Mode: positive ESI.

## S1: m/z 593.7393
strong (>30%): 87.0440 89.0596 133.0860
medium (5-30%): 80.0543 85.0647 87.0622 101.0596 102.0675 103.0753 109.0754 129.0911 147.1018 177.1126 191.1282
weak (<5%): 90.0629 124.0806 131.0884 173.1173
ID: Fragments with one fitting formula: 147.1018 C7H15O3+, 129.0911 C7H13O2+, 109.0754 C6H9N2+, 103.0753 C5H11O2+, 101.0596 C5H9O2+, 89.0596 C4H9O2+, 87.0440 C4H7O2+, 85.0647 C5H9O+. Retention time: 8.9 min.

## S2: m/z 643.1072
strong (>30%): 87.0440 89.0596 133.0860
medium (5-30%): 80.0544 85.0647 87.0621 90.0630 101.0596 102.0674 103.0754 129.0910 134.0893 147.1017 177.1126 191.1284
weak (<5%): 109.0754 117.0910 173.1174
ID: Fragments with one fitting formula: 147.1017 C7H15O3+, 129.0910 C7H13O2+, 103.0754 C5H11O2+, 101.0596 C5H9O2+, 89.0596 C4H9O2+, 87.0440 C4H7O2+, 85.0647 C5H9O+. Candidate ion formulas, none certain: C33H23O14+ (79% of fragment height). Retention time: 9.0 min.

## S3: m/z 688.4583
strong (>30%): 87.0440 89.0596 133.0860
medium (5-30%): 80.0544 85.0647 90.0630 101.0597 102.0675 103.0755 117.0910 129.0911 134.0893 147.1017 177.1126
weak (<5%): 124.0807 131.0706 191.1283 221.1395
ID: Fragments with one fitting formula: 147.1017 C7H15O3+, 129.0911 C7H13O2+, 117.0910 C6H13O2+, 103.0755 C5H11O2+, 101.0597 C5H9O2+, 89.0596 C4H9O2+, 87.0440 C4H7O2+, 85.0647 C5H9O+. Retention time: 8.9 min.

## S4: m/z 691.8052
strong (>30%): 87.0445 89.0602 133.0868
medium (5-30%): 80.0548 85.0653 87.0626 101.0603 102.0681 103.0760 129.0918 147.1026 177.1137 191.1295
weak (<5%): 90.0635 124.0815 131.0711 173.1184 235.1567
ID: Fragments with one fitting formula: 129.0918 C7H13O2+, 103.0760 C5H11O2+, 101.0603 C5H9O2+, 89.0602 C4H9O2+, 87.0445 C4H7O2+, 85.0653 C5H9O+. Retention time: 9.1 min.

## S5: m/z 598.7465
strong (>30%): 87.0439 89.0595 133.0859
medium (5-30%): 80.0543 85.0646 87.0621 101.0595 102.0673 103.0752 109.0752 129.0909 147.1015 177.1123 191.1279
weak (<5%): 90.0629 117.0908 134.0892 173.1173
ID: Fragments with one fitting formula: 147.1015 C7H15O3+, 129.0909 C7H13O2+, 89.0595 C4H9O2+, 87.0439 C4H7O2+, 85.0646 C5H9O+. Retention time: 9.0 min.

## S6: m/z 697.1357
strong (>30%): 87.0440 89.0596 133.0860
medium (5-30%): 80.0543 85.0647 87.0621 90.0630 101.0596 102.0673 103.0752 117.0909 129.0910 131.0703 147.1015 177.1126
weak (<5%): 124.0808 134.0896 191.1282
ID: Fragments with one fitting formula: 147.1015 C7H15O3+, 131.0703 C6H11O3+, 129.0910 C7H13O2+, 117.0909 C6H13O2+, 103.0752 C5H11O2+, 101.0596 C5H9O2+, 89.0596 C4H9O2+, 87.0440 C4H7O2+, 85.0647 C5H9O+. Candidate ion formulas, none certain: C40H25O12+ (78% of fragment height). Retention time: 8.8 min.

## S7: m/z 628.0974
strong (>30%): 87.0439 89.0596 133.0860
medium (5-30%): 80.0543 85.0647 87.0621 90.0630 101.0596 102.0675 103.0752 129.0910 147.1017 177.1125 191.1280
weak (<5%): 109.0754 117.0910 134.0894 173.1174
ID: Candidate ion formulas, none certain: C25H26NO16S+ (80% of fragment height). Assuming C25H26NO16S+: assigned ions: 177.1125 C8H17O4+, 173.1174 C9H17O3+, 147.1017 C7H15O3+, 129.0910 C7H13O2+, 103.0752 C5H11O2+, 101.0596 C5H9O2+, 89.0596 C4H9O2+, 87.0439 C4H7O2+, 85.0647 C5H9O+. Retention time: 9.0 min.

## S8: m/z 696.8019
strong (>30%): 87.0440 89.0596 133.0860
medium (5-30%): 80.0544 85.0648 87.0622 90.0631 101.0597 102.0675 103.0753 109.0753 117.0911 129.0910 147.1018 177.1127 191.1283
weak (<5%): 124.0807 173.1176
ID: Fragments with one fitting formula: 147.1018 C7H15O3+, 129.0910 C7H13O2+, 117.0911 C6H13O2+, 103.0753 C5H11O2+, 101.0597 C5H9O2+, 89.0596 C4H9O2+, 87.0440 C4H7O2+, 85.0648 C5H9O+. Retention time: 8.8 min.

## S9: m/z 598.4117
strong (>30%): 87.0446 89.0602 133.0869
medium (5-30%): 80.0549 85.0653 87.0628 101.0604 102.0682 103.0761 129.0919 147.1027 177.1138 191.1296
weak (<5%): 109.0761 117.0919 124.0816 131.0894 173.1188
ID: Fragments with one fitting formula: 103.0761 C5H11O2+, 101.0604 C5H9O2+, 89.0602 C4H9O2+, 87.0446 C4H7O2+, 85.0653 C5H9O+. Retention time: 9.0 min.

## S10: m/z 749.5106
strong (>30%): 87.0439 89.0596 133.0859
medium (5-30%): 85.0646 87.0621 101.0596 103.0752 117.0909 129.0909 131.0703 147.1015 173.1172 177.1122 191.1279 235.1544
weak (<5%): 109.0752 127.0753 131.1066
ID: Fragments with one fitting formula: 173.1172 C9H17O3+, 147.1015 C7H15O3+, 131.0703 C6H11O3+, 129.0909 C7H13O2+, 117.0909 C6H13O2+, 103.0752 C5H11O2+, 101.0596 C5H9O2+, 89.0596 C4H9O2+, 87.0439 C4H7O2+, 85.0646 C5H9O+. Retention time: 9.4 min.

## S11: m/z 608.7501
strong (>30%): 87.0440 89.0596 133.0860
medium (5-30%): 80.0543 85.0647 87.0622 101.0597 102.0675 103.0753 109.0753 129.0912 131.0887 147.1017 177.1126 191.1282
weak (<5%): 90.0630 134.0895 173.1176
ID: Fragments with one fitting formula: 147.1017 C7H15O3+, 129.0912 C7H13O2+, 109.0753 C6H9N2+, 103.0753 C5H11O2+, 101.0597 C5H9O2+, 89.0596 C4H9O2+, 87.0440 C4H7O2+, 85.0647 C5H9O+. Retention time: 8.8 min.

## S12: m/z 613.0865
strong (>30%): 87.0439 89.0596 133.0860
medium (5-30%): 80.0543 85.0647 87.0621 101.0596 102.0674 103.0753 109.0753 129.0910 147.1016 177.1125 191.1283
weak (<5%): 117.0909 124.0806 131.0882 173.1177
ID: Fragments with one fitting formula: 147.1016 C7H15O3+, 129.0910 C7H13O2+, 103.0753 C5H11O2+, 101.0596 C5H9O2+, 89.0596 C4H9O2+, 87.0439 C4H7O2+, 85.0647 C5H9O+. Candidate ion formulas, none certain: C19H26NaO21+ (80% of fragment height); C25H25O16S+ (83% of fragment height). Retention time: 9.0 min.

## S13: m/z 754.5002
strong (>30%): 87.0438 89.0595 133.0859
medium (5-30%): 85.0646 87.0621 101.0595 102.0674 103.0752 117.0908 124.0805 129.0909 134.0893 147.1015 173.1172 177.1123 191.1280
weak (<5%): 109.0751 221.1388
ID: Fragments with one fitting formula: 173.1172 C9H17O3+, 147.1015 C7H15O3+, 129.0909 C7H13O2+, 103.0752 C5H11O2+, 89.0595 C4H9O2+, 87.0438 C4H7O2+. Candidate ion formulas, none certain: C41H73NO9P+ (87% of fragment height). Retention time: 8.9 min.

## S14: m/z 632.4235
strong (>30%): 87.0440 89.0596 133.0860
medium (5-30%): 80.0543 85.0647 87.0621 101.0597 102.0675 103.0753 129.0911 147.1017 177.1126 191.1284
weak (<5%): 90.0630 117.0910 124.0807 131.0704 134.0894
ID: Ion C29H62NO13+, likely [M+NH4]+ of C29H58O13; structure open. Retention time: 8.8 min.
Peak formulas, by exact mass: 191.1284 = C9H19O4+; 177.1126 = C8H17O4+; 147.1017 = C7H15O3+; 129.0911 = C7H13O2+; 103.0753 = C5H11O2+; 101.0597 = C5H9O2+; 89.0596 = C4H9O2+; 87.0440 = C4H7O2+; 85.0647 = C5H9O+
Chance of each structure for C29H58O13 [M+NH4]+: C=CCOCCOCCOCCOCCOCCOCCOCCOCCOCCOCCOCCOCCOCC, p=0.20; other, p=0.80

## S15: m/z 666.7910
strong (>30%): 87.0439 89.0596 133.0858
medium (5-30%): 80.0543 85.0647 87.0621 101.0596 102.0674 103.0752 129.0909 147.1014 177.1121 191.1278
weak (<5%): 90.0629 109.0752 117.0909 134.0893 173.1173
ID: Fragments with one fitting formula: 147.1014 C7H15O3+, 129.0909 C7H13O2+, 103.0752 C5H11O2+, 101.0596 C5H9O2+, 89.0596 C4H9O2+, 87.0439 C4H7O2+, 85.0647 C5H9O+. Retention time: 9.3 min.

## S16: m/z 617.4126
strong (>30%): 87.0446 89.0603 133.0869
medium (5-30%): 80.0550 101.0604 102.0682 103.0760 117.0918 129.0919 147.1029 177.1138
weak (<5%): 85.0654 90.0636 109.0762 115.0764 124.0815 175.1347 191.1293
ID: Fragments with one fitting formula: 103.0760 C5H11O2+, 101.0604 C5H9O2+, 89.0603 C4H9O2+, 87.0446 C4H7O2+. Retention time: 8.9 min.

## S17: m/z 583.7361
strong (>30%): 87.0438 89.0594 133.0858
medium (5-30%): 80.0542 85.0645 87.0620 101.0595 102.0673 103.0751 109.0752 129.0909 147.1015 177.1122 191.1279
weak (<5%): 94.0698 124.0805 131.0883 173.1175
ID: Fragments with one fitting formula: 147.1015 C7H15O3+, 89.0594 C4H9O2+, 87.0438 C4H7O2+. Retention time: 9.1 min.

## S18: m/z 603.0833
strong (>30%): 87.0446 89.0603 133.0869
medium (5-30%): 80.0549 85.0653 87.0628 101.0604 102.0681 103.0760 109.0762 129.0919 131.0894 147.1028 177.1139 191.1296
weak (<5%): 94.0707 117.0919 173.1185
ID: Fragments with one fitting formula: 109.0762 C6H9N2+, 103.0760 C5H11O2+, 101.0604 C5H9O2+, 89.0603 C4H9O2+, 87.0446 C4H7O2+, 85.0653 C5H9O+. Retention time: 9.2 min.

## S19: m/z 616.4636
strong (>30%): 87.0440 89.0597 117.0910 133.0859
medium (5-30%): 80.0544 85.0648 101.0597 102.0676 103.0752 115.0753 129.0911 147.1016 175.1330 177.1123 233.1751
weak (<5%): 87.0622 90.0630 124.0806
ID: Ion C30H66NO11+, likely [M+NH4]+ of C30H62O11; structure open. Retention time: 8.9 min.
Peak formulas, by exact mass: 233.1751 = C12H25O4+; 177.1123 = C8H17O4+; 175.1330 = C9H19O3+; 147.1016 = C7H15O3+; 129.0911 = C7H13O2+; 117.0910 = C6H13O2+; 115.0753 = C6H11O2+; 103.0752 = C5H11O2+; 101.0597 = C5H9O2+; 89.0597 = C4H9O2+; 87.0440 = C4H7O2+; 85.0648 = C5H9O+

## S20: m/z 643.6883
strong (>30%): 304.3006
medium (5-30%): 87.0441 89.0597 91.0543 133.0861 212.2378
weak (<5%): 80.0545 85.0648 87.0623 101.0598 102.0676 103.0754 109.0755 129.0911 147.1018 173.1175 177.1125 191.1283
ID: Ion formula probably C44H87N2+. Retention time: 9.3 min.
Peak formulas, by exact mass: 304.3006 = C21H38N+; 212.2378 = C14H30N+; 91.0543 = C7H7+

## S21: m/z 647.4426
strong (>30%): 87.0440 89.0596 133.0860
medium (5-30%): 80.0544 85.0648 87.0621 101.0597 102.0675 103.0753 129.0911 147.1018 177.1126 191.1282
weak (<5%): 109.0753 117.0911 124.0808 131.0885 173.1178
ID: Tentatively CCCCCCCC(=O)OCCOCCOCCOCCOCCOCCOCCOCCOCCOCCOCCO (C30H60O13, [M+NH4]+). Class: Fatty Acyls. The selected precursor is its M+1 isotope peak. Retention time: 9.1 min.

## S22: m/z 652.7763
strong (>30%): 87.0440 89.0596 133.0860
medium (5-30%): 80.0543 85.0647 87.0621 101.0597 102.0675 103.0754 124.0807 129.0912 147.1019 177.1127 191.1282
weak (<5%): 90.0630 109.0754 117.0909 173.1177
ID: Fragments with one fitting formula: 147.1019 C7H15O3+, 129.0912 C7H13O2+, 103.0754 C5H11O2+, 101.0597 C5H9O2+, 89.0596 C4H9O2+, 87.0440 C4H7O2+, 85.0647 C5H9O+. Retention time: 8.8 min.

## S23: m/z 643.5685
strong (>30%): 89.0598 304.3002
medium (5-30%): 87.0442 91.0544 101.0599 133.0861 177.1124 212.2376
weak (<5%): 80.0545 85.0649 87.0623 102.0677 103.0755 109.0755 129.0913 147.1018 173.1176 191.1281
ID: Fragments with one fitting formula: 101.0599 C5H9O2+, 91.0544 C7H7+, 89.0598 C4H9O2+, 87.0442 C4H7O2+. Retention time: 9.3 min.

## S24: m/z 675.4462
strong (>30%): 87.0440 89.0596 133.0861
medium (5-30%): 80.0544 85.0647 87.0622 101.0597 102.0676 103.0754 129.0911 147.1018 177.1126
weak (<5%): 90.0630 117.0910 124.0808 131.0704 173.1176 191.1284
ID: Fragments with one fitting formula: 147.1018 C7H15O3+, 129.0911 C7H13O2+, 103.0754 C5H11O2+, 101.0597 C5H9O2+, 89.0596 C4H9O2+, 87.0440 C4H7O2+, 85.0647 C5H9O+. Candidate ion formulas, none certain: C39H63O9+ (80% of fragment height); C37H64NaO9+ (80% of fragment height). Retention time: 8.9 min.

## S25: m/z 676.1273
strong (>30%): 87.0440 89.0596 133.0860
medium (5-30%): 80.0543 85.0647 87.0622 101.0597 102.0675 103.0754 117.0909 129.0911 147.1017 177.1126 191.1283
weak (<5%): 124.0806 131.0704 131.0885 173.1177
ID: Fragments with one fitting formula: 147.1017 C7H15O3+, 129.0911 C7H13O2+, 117.0909 C6H13O2+, 103.0754 C5H11O2+, 101.0597 C5H9O2+, 89.0596 C4H9O2+, 87.0440 C4H7O2+, 85.0647 C5H9O+. Retention time: 9.3 min.

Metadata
Source: Escherichia coli
Acquired on: Orbitrap ID-X
This injection: extract: XAD resin; method: Orbitrap ID-X LC-MS/MS
Dataset: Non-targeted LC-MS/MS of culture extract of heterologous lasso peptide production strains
